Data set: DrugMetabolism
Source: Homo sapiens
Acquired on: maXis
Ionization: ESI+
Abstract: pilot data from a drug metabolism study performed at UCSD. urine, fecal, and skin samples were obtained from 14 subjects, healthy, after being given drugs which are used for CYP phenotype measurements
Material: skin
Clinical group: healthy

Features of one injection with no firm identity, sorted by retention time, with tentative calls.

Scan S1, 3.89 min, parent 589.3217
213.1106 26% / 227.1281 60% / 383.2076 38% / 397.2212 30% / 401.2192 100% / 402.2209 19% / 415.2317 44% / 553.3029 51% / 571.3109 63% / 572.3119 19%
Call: Composition C29H49O12+; not identified further. Class: Glycerolipids. (p = 0.99).
Assigned peaks: 213.1106 C11H17O4+; 227.1281 C12H19O4+; 383.2076 C20H31O7+; 397.2212 C21H33O7+; 415.2317 C21H35O8+; 571.3109 C29H47O11+

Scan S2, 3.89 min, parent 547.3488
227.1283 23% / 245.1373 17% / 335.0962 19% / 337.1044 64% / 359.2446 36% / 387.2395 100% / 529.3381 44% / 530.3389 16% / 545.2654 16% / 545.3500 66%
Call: Best ion formula, uncertain: C28H51O10+. This scan alone may not settle the call.

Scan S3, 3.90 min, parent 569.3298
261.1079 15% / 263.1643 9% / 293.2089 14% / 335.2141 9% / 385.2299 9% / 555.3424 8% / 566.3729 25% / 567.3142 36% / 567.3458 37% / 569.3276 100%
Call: Best ion formula, uncertain: C28H50NaO10+. Another ion of the same compound would help confirm this.

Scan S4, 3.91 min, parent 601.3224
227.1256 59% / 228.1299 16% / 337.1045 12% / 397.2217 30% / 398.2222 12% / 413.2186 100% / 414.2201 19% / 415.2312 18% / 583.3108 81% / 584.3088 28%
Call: Mass differences fit H2O to 583.3108. Formula candidates: C34H46N2NaO6+ (87% of fragment height). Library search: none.

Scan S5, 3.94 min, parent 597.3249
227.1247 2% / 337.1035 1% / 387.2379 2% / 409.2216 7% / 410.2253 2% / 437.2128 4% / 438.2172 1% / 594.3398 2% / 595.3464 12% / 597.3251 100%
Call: Composition C29H50NaO11+; not identified further.

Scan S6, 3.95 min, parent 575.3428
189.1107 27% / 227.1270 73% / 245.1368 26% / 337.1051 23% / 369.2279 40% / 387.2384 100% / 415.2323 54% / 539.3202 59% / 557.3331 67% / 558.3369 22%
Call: Best ion formula, uncertain: C29H51O11+.
Assigned peaks: 189.1107 C9H17O4+; 227.1270 C12H19O4+; 245.1368 C12H21O5+; 369.2279 C20H33O6+; 387.2384 C20H35O7+; 415.2323 C21H35O8+; 539.3202 C29H47O9+; 557.3331 C29H49O10+

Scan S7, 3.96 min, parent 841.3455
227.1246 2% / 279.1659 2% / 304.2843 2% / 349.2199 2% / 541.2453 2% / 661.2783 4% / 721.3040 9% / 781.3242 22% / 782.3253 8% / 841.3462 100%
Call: Mass differences fit C2H4O2 to 781.3242, C6H12O6 to 661.2783. Formula: undetermined. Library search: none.

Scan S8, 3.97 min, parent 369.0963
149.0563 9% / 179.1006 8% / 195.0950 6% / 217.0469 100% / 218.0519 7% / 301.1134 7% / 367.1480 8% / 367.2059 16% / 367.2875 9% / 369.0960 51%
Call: Best ion formula, uncertain: C18H18NaO7+. This scan alone may not settle the call. (p = 0.80).
Assigned peaks: 149.0563 C7H10NaO2+; 369.0960 precursor

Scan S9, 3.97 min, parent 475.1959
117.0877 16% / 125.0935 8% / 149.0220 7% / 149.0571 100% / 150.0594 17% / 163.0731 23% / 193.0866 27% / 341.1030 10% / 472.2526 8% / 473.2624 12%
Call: Ion C25H31O9+, likely [M+H]+ of C25H30O9; structure open. This scan alone may not settle the call. (p = 0.74).
Assigned peaks: 125.0935 C8H13O+; 149.0220 C8H5O3+; 149.0571 C9H9O2+; 163.0731 C10H11O2+; 341.1030 C19H17O6+

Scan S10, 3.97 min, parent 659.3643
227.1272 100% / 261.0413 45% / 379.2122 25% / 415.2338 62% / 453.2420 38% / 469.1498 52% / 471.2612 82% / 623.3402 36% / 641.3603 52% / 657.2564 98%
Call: Best ion formula, uncertain: C33H55O13+. This scan alone may not settle the call. (p = 0.70).
Assigned peaks: 227.1272 C12H19O4+; 261.0413 C6H13O11+; 379.2122 C21H31O6+; 415.2338 C21H35O8+; 453.2420 C24H37O8+; 623.3402 C33H51O11+

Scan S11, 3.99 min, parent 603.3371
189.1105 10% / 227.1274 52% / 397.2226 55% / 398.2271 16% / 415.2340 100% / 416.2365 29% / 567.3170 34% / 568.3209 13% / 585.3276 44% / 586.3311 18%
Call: Best ion formula, uncertain: C30H51O12+.
Assigned peaks: 189.1105 C9H17O4+; 227.1274 C12H19O4+; 397.2226 C21H33O7+; 415.2340 C21H35O8+; 567.3170 C30H47O10+; 585.3276 C30H49O11+

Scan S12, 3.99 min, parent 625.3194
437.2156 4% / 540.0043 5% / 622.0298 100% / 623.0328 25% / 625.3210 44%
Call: Best ion formula, uncertain: C30H50NaO12+. Another ion of the same compound would help confirm this. Much of the strong signal is not assigned to this ion.

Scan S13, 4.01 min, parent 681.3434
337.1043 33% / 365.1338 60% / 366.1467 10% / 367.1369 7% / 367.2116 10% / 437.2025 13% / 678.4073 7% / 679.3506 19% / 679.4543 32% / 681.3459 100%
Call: Best ion formula, uncertain: C33H54NaO13+. Another ion of the same compound would help confirm this. (p = 0.69).
Assigned peaks: 367.2116 C20H31O6+; 437.2025 C19H33O11+; 681.3459 precursor

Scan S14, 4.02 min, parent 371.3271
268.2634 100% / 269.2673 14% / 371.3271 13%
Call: Best ion formula, uncertain: C21H43N2O3+. (p = 0.77).
Assigned peaks: 268.2634 C17H34NO+; 371.3271 precursor

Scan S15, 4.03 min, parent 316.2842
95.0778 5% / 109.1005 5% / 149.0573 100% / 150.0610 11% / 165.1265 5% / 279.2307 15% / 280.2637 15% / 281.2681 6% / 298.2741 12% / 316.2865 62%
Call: Mass differences fit H2O to 298.2741, 2 H2O to 280.2637. Formula: undetermined. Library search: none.

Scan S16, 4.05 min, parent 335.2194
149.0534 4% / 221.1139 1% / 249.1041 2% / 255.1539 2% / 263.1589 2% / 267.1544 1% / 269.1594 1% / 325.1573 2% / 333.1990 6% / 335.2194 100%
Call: Best ion formula, uncertain: C18H32NaO4+. This scan alone may not settle the call.

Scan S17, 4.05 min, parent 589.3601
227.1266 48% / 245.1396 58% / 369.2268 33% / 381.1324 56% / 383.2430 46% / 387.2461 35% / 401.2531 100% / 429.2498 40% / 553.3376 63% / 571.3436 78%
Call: Mass differences fit H2O to 571.3436, 2 H2O to 553.3376. Formula: undetermined. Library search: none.

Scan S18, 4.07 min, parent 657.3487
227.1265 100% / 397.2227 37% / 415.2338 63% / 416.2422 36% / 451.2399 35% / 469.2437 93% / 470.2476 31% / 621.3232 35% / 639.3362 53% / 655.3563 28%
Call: Mass differences fit H2O to 639.3362, 2 H2O to 621.3232. Formula candidates: C40H47F2N2O4+ (90% of fragment height); C39H49N2O7+ (83% of fragment height); C34H49N4O9+ (84% of fragment height). Top candidate: [M+H]+ of C40H46F2N2O4. Assuming C40H47F2N2O4+: fragment formulas: 639.3362 C40H45F2N2O3+, 621.3232 C40H43F2N2O2+, 227.1265 C12H19O4+. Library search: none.

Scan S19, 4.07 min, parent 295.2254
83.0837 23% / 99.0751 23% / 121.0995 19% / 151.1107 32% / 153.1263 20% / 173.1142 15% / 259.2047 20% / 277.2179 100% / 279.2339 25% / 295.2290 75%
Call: Mass differences fit 2 H2O to 259.2047. Low-mass fragments fit 83.0837 C6H11+. Formula: undetermined. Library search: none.

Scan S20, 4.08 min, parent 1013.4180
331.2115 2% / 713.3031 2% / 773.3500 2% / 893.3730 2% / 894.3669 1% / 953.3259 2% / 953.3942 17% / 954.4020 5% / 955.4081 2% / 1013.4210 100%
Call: Best ion formula, uncertain: C46H70NaO23+. This scan alone may not settle the call. (p = 0.72).
Assigned peaks: 331.2115 C17H31O6+; 1013.4210 precursor

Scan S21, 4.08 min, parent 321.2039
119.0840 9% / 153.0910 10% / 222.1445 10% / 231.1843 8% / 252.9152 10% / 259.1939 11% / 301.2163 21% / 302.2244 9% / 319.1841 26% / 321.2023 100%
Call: Best ion formula, uncertain: C17H30NaO4+. The call may need more than this one scan.

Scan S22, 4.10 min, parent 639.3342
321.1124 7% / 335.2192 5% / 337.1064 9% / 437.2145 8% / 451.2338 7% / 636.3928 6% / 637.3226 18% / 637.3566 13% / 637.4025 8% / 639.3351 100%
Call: Formula: undetermined. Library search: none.

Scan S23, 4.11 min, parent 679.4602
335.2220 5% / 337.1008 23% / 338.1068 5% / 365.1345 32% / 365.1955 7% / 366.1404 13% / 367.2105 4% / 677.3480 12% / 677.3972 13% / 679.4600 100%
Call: Best ion formula, uncertain: C33H68NaO12+. Another ion of the same compound would help confirm this.

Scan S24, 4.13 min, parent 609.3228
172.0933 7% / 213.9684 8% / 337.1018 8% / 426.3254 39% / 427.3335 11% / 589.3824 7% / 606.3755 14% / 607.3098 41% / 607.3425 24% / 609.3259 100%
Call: Best ion formula, uncertain: C30H50NaO11+. Another ion of the same compound would help confirm this.

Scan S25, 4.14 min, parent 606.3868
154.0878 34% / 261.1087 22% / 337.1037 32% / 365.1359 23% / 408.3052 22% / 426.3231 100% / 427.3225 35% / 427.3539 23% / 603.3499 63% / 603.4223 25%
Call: Mass differences fit C6H12O6 to 426.3231. Formula: undetermined. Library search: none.

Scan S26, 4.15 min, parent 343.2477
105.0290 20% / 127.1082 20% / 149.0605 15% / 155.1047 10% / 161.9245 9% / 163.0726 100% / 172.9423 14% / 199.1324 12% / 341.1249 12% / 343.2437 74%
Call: Formula candidates: C19H35O5+ (39% of fragment height). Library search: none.

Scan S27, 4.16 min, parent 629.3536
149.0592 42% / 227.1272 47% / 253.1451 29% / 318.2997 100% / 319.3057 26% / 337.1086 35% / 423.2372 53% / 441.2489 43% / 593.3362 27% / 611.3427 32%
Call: Mass differences fit H2O to 611.3427. Formula: undetermined. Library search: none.

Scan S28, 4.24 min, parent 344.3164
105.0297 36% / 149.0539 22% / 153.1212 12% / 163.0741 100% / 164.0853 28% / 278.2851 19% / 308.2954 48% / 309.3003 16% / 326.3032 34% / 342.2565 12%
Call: Composition C20H42NO3+; not identified further.

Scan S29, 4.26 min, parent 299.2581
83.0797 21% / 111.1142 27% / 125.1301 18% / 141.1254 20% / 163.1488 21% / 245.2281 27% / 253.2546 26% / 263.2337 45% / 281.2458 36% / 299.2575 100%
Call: Composition C18H35O3+; not identified further.

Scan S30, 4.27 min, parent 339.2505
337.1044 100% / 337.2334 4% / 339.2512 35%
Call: Best ion formula, uncertain: C18H36NaO4+. This scan alone may not settle the call. Much of the strong signal is not assigned to this ion.

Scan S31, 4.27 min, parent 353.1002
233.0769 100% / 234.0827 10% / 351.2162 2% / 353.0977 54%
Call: Ion C18H18NaO6+, likely [M+Na]+ of C18H18O6; structure open. (p = 0.90).
Chance of each structure for C18H18O6 [M+Na]+: 0.22 O=C(OCCOCCOC(=O)c1ccccc1O)c1ccccc1 (in silico); 0.78 something else

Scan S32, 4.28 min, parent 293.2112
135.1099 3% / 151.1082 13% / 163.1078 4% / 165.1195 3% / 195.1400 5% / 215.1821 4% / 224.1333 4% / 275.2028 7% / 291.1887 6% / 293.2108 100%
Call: Composition C18H29O3+; not identified further. This scan alone may not settle the call.

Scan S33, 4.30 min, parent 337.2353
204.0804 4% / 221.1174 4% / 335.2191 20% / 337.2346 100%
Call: Best ion formula, uncertain: C18H34NaO4+. This scan alone may not settle the call.

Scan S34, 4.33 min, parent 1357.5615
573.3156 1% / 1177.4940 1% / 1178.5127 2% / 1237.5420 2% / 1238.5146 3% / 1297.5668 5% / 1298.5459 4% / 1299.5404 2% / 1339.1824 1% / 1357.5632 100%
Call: Mass differences fit C6H12O6 to 1177.4940. Formula: undetermined. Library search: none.
